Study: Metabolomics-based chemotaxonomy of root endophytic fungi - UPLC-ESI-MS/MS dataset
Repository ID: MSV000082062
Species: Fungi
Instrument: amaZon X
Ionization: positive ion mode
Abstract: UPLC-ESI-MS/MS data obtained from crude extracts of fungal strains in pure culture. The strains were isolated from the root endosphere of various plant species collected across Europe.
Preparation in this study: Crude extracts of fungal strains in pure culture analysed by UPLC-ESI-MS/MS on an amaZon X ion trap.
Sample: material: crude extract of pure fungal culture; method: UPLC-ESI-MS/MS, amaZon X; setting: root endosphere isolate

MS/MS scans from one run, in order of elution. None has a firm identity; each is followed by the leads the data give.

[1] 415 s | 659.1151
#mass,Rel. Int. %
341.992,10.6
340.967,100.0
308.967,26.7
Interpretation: Likely inorganic or metal-containing ion. Confidence 0.65.

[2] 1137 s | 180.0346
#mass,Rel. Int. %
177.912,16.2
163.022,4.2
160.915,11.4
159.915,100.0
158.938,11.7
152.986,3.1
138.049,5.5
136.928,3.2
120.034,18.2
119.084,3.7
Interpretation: Likely inorganic or metal-containing ion. Confidence 0.65.
